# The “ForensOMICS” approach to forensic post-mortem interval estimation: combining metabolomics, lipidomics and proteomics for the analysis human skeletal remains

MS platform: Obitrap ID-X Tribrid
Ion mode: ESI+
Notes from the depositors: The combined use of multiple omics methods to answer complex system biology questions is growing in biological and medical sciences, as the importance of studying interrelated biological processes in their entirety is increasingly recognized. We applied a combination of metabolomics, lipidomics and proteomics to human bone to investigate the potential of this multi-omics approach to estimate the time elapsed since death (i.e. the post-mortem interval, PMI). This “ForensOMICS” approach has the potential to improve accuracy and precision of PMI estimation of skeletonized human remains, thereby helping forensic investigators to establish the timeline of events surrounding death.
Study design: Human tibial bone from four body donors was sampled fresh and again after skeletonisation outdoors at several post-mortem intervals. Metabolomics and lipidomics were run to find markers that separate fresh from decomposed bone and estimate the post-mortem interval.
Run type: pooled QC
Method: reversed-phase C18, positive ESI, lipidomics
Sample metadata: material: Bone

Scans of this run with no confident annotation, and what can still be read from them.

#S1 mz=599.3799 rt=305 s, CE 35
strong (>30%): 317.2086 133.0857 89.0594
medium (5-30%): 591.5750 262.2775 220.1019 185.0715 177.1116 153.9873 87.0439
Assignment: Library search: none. No formula scored well. By mass alone: 89.0594 C4H9O2+, 87.0439 C4H7O2+. The spectrum may be mixed.

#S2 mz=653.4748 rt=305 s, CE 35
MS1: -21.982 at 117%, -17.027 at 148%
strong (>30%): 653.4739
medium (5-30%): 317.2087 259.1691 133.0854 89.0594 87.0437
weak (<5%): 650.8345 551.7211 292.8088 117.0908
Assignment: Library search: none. No formula scored well. By mass alone: 117.0908 C6H13O2+, 89.0594 C4H9O2+, 87.0437 C4H7O2+.

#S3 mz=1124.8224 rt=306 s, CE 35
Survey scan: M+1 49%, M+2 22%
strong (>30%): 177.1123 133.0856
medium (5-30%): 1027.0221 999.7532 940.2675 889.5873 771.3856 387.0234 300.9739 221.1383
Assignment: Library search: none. No formula scored well.

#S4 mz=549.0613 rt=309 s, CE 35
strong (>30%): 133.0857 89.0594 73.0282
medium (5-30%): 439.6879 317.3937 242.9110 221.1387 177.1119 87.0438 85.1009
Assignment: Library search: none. No formula scored well. By mass alone: 89.0594 C4H9O2+, 87.0438 C4H7O2+, 85.1009 C6H13+, 73.0282 C3H5O2+. The spectrum may be mixed.

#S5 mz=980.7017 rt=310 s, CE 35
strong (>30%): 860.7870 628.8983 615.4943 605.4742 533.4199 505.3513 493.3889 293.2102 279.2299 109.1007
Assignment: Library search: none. No formula scored well. By mass alone: 109.1007 C8H13+. The spectrum may be mixed.

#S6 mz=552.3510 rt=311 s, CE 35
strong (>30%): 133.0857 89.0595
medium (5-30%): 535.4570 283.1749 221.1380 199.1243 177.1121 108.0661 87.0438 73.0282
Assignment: Ion formula probably C25H55KNO9+. Another ion of the same compound would help confirm this. The spectrum may be mixed.

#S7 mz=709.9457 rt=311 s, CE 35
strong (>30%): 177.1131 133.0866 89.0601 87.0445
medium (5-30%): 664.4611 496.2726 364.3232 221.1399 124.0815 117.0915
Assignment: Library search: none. No formula scored well. By mass alone: 89.0601 C4H9O2+, 87.0445 C4H7O2+. The spectrum may be mixed.

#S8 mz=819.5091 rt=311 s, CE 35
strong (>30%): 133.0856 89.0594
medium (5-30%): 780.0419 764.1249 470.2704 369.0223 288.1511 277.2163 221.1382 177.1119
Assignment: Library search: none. No formula scored well. By mass alone: 89.0594 C4H9O2+. The spectrum may be mixed.

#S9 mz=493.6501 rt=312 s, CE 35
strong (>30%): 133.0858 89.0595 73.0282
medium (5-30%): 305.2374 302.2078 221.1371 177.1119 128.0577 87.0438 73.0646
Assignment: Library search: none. No formula scored well. By mass alone: 89.0595 C4H9O2+, 87.0438 C4H7O2+, 73.0646 C4H9O+, 73.0282 C3H5O2+.

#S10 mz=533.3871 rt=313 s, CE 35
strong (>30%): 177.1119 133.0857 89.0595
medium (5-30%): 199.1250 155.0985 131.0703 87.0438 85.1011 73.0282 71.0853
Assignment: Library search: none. No formula scored well. By mass alone: 131.0703 C6H11O3+, 89.0595 C4H9O2+, 87.0438 C4H7O2+, 85.1011 C6H13+, 73.0282 C3H5O2+, 71.0853 C5H11+.

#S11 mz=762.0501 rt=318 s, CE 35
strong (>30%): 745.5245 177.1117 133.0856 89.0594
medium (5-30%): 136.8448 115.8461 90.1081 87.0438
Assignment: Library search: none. No formula scored well. By mass alone: 89.0594 C4H9O2+, 87.0438 C4H7O2+. The spectrum may be mixed.

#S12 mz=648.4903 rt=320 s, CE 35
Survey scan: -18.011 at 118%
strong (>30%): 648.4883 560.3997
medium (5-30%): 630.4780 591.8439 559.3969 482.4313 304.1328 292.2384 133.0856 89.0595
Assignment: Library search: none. No formula scored well. Neutral losses: H2O to 630.4780. By mass alone: 89.0595 C4H9O2+.

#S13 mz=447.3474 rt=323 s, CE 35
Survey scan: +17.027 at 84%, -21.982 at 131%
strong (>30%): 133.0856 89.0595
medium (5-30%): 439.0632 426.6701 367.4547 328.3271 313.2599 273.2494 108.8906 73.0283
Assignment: Ion formula probably C28H47O4+. A better scan would help confirm this. Much of the strong signal is not assigned to this ion.

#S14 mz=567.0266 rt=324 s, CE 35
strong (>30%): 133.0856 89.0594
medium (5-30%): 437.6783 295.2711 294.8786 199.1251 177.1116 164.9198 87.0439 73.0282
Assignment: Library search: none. No formula scored well. By mass alone: 89.0594 C4H9O2+, 87.0439 C4H7O2+, 73.0282 C3H5O2+.

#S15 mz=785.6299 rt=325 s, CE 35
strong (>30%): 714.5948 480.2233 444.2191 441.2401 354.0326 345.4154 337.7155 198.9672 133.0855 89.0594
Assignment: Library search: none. No formula scored well. By mass alone: 89.0594 C4H9O2+.

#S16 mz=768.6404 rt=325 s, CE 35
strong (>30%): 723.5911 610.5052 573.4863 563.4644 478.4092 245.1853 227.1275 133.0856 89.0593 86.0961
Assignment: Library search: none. No formula scored well. By mass alone: 89.0593 C4H9O2+, 86.0961 C5H12N+. The spectrum may be mixed.

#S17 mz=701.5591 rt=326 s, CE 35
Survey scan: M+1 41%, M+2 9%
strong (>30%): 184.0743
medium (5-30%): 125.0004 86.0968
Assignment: C39H78N2O6P+; most likely C39H77N2O6P as [M+H]+. No structure assigned. Likely class: Sphingolipids. A better scan would help confirm this.

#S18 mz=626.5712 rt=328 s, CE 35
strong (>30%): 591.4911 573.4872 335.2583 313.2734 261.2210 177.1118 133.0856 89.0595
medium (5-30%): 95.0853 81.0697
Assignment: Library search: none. No formula scored well. By mass alone: 95.0853 C7H11+, 89.0595 C4H9O2+, 81.0697 C6H9+.

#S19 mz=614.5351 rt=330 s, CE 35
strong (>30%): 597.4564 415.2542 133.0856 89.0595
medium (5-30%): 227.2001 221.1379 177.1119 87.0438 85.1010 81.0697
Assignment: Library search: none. No formula scored well. By mass alone: 89.0595 C4H9O2+, 87.0438 C4H7O2+, 85.1010 C6H13+, 81.0697 C6H9+. The spectrum may be mixed.

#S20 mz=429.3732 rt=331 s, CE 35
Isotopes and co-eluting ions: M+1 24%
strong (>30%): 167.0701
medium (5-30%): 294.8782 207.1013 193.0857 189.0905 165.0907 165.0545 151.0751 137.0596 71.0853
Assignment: Composition C29H49O2+; not identified further. A better scan would help confirm this. Much of the strong signal is not assigned to this ion.

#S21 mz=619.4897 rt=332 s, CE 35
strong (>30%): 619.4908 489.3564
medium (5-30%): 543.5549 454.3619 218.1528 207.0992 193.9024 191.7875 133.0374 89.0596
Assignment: Ion formula probably C36H68NaO6+.

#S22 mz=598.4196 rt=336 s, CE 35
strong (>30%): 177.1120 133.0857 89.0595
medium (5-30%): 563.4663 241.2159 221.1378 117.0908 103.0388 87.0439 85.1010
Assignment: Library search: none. No formula scored well. By mass alone: 117.0908 C6H13O2+, 103.0388 C4H7O3+, 89.0595 C4H9O2+, 87.0439 C4H7O2+, 85.1010 C6H13+. The spectrum may be mixed.

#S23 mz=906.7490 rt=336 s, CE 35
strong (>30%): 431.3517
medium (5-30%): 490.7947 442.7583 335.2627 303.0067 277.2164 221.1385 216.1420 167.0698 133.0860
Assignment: Ion formula probably C58H100NO6+. A better scan would help confirm this. The spectrum may be mixed.

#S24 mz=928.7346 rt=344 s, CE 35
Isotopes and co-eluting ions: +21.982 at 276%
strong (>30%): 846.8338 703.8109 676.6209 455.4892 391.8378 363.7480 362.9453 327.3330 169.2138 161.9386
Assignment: Ion formula probably C58H99NNaO6+. Another ion of the same compound would help confirm this. Much of the strong signal is not assigned to this ion.

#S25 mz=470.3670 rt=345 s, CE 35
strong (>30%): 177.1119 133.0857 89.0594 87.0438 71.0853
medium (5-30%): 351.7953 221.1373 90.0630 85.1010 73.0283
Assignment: Ion formula probably C23H52NO8+.
Chance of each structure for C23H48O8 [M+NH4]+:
  CCCCCCCCCOCCOCCOCCOCCOCCOCCOCCO 29%
  not listed 71%

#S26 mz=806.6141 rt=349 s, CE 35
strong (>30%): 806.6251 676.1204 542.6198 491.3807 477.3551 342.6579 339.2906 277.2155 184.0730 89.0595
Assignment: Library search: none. No formula scored well. By mass alone: 89.0595 C4H9O2+.

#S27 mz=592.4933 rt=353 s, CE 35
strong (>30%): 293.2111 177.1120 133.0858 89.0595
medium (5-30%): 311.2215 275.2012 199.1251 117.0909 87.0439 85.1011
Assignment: Ion formula probably C36H66NO5+. The spectrum may be mixed.

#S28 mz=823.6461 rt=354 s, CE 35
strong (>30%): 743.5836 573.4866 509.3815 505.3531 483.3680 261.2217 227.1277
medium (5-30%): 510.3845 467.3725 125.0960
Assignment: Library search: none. No formula scored well. By mass alone: 125.0960 C8H13O+.

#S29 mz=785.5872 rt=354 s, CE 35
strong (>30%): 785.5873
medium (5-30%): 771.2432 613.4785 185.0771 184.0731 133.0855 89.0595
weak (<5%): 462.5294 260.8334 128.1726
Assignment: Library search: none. No formula scored well. By mass alone: 89.0595 C4H9O2+.

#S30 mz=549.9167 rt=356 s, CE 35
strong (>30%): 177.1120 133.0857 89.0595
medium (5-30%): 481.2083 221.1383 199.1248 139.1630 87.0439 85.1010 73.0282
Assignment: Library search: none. No formula scored well. By mass alone: 89.0595 C4H9O2+, 87.0439 C4H7O2+, 85.1010 C6H13+, 73.0282 C3H5O2+. The spectrum may be mixed.

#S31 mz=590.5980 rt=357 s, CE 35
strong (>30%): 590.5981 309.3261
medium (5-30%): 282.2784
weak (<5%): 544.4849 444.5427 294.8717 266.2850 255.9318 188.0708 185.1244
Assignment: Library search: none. Formula candidates: C38H76N3O+ (score 0.13, explains 36%).

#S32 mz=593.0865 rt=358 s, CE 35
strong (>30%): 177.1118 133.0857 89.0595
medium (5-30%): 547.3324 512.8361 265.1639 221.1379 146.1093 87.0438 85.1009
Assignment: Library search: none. No formula scored well. By mass alone: 89.0595 C4H9O2+, 87.0438 C4H7O2+, 85.1009 C6H13+. The spectrum may be mixed.

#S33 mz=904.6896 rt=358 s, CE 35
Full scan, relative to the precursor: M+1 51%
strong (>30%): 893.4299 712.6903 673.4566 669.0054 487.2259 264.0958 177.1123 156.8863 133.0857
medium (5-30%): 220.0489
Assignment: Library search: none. No formula scored well.

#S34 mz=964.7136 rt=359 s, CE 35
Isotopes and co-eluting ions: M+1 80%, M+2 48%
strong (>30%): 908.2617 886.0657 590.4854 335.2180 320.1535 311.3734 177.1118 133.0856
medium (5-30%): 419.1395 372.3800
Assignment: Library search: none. No formula scored well.
